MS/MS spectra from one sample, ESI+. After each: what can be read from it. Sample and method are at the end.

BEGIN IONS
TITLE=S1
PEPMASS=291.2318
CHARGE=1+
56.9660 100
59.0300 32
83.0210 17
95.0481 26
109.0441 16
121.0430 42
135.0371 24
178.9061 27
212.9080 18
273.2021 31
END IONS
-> Tentative composition C19H31O2+. Much of the strong signal is not assigned to this ion. Retention 19 s.

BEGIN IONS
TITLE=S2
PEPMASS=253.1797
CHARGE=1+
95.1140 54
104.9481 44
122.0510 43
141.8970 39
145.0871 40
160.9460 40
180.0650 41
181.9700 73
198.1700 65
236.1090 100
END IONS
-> Tentative composition C15H25O3+. Another ion of the same compound would help confirm this. Much of the strong signal is not assigned to this ion. Retention 19 s.

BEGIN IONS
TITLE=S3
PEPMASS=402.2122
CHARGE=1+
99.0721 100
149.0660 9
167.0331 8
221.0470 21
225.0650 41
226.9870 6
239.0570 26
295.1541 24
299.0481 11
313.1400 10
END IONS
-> Tentative composition C19H32NO8+. This scan alone may not settle the call. Much of the strong signal is not assigned to this ion. Retention 19 s.

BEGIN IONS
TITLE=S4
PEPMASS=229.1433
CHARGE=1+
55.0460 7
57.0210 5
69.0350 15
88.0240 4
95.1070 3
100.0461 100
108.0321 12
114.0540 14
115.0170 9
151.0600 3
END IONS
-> Tentative composition C12H21O4+. Another ion of the same compound would help confirm this. Much of the strong signal is not assigned to this ion. Retention 19 s.

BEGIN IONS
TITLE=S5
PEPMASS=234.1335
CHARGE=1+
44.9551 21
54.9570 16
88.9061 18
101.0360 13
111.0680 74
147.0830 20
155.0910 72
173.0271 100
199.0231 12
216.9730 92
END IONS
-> Tentative composition C10H20NO5+. Much of the strong signal is not assigned to this ion. Retention 19 s.

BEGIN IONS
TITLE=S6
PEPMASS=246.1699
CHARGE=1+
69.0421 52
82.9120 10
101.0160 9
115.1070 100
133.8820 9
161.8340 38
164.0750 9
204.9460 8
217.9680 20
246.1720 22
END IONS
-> Tentative composition C12H24NO4+. This scan alone may not settle the call. Much of the strong signal is not assigned to this ion. Retention 19 s.

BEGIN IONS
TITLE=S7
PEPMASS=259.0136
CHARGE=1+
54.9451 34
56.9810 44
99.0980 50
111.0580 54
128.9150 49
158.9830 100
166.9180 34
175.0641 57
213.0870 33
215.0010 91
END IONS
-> No annotation. Retention 19 s.

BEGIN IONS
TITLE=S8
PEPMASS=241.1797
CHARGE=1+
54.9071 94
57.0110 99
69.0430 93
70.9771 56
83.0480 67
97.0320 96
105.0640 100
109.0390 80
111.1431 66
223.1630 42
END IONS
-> Unassigned. Retention 19 s.

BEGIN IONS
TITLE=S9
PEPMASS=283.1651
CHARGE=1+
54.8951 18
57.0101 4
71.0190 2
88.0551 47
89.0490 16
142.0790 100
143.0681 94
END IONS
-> Tentative composition C14H23N2O4+. This scan alone may not settle the call. Much of the strong signal is not assigned to this ion. Retention 19 s.

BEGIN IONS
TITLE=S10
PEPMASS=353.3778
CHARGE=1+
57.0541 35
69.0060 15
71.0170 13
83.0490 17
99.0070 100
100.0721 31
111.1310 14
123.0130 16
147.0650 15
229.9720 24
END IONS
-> Not annotated. Retention 20 s.

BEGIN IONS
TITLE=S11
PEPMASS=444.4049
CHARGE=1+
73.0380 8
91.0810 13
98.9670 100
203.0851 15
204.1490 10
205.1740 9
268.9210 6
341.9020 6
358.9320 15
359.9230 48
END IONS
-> Tentative composition C26H54NO4+. This scan alone may not settle the call. Much of the strong signal is not assigned to this ion. Retention 20 s.

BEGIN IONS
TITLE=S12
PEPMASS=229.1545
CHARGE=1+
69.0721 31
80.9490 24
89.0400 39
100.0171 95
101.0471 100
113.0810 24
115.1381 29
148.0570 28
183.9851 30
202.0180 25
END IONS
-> Tentative composition C11H21N2O3+. This scan alone may not settle the call. Much of the strong signal is not assigned to this ion. Retention 20 s.

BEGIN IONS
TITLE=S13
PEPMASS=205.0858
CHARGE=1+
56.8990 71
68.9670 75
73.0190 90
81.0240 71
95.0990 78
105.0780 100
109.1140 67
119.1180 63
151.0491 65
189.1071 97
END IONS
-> No confident match or formula. Retention 22 s.

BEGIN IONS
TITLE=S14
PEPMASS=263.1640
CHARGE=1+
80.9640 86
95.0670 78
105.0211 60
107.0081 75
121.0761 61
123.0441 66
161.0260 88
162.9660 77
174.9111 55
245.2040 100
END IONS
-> No annotation. Retention 22 s.

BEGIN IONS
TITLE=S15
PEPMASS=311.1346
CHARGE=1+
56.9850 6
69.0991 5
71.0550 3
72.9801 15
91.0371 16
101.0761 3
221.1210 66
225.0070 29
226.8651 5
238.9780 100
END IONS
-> Reads as siloxane background ion. This scan alone may not settle the call. Retention 23 s.

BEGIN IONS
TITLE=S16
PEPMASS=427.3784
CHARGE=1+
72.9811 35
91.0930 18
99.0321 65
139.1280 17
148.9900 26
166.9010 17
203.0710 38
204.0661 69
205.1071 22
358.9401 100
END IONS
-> Ion formula C26H51O4+; adduct and structure open. This scan alone may not settle the call. Much of the strong signal is not assigned to this ion. Retention 23 s.

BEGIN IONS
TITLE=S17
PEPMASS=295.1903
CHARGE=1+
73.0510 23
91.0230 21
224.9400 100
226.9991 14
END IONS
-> Reads as siloxane background ion. This scan alone may not settle the call. Retention 23 s.

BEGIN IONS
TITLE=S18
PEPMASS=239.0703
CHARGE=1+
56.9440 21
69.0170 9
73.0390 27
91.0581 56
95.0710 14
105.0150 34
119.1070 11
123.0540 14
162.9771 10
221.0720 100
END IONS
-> Not annotated. Retention 23 s.

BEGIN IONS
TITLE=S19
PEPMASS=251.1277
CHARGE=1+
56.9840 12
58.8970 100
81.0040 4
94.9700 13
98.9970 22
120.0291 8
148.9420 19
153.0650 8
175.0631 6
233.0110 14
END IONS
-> Ion formula C14H19O4+; adduct and structure open. This scan alone may not settle the call. Much of the strong signal is not assigned to this ion. Retention 23 s.

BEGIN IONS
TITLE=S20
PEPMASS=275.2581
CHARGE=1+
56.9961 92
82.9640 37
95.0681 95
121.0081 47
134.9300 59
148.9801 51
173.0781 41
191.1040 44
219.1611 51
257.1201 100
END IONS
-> No confident match or formula. Retention 23 s.

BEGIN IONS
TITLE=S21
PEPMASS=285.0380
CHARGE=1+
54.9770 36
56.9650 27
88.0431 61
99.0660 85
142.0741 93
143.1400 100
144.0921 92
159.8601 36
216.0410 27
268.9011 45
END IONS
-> No annotation. Retention 23 s.

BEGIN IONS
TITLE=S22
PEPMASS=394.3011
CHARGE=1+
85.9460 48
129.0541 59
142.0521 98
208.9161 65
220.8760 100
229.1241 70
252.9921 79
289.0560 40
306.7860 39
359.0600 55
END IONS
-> Not annotated. Retention 23 s.

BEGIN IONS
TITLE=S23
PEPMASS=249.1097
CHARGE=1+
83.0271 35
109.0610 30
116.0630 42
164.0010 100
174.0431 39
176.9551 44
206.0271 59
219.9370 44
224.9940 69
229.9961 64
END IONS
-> Ion formula C12H18NaO4+; adduct and structure open. Another ion of the same compound would help confirm this. Retention 24 s.

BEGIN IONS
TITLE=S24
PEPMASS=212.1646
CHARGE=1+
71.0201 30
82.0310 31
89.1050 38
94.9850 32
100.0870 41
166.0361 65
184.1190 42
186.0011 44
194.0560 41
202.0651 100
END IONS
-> Tentative composition C12H22NO2+. Much of the strong signal is not assigned to this ion. Retention 24 s.

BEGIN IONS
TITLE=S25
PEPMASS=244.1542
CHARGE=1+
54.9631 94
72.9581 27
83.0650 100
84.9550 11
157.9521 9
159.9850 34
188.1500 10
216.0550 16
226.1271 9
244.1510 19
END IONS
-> Ion formula C12H22NO4+; adduct and structure open. This scan alone may not settle the call. Much of the strong signal is not assigned to this ion. Retention 24 s.

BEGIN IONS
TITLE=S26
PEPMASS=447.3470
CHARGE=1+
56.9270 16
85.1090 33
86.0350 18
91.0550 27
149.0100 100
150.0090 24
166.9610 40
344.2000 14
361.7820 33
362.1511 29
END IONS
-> Tentative composition C28H47O4+. Much of the strong signal is not assigned to this ion. Retention 24 s.

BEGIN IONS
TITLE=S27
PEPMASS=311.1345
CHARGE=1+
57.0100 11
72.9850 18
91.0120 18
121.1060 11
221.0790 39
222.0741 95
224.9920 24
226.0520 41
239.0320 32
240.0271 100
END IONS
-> Reads as siloxane background ion. This scan alone may not settle the call. Retention 24 s.

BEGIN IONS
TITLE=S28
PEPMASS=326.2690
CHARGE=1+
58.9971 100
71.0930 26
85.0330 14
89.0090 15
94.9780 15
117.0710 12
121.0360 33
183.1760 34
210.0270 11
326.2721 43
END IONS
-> Tentative composition C19H36NO3+. Much of the strong signal is not assigned to this ion. Retention 24 s.

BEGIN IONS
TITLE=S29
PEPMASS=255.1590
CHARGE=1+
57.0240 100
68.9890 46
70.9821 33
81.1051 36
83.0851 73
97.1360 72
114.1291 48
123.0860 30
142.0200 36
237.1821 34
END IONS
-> Unassigned. Retention 24 s.

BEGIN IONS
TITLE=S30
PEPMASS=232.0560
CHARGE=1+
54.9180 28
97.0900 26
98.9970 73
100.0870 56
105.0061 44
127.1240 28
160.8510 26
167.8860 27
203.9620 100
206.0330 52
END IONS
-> Unassigned. Retention 24 s.

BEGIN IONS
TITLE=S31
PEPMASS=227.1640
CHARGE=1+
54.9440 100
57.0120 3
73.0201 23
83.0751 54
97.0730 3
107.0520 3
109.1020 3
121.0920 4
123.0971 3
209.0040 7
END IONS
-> Ion formula C13H23O3+; adduct and structure open. This scan alone may not settle the call. Much of the strong signal is not assigned to this ion. Retention 25 s.

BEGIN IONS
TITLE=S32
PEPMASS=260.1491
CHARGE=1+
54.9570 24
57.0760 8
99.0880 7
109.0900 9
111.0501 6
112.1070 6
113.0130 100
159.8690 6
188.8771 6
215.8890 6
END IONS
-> Tentative composition C12H22NO5+. This scan alone may not settle the call. Much of the strong signal is not assigned to this ion. Retention 27 s.

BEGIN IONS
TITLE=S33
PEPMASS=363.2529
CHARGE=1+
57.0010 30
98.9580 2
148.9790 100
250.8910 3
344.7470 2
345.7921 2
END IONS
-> Ion formula C22H35O4+; adduct and structure open. This scan alone may not settle the call. Much of the strong signal is not assigned to this ion. Retention 27 s.

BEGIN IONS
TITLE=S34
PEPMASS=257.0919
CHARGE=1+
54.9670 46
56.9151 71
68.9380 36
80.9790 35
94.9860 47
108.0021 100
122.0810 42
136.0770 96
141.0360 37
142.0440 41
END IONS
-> No confident match or formula. Retention 28 s.

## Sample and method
Source: Homo sapiens
Instrument: Orbitrap Eclipse
Material: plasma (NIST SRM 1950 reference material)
Method: MS/MS in quadrupole linear ion trap
Study: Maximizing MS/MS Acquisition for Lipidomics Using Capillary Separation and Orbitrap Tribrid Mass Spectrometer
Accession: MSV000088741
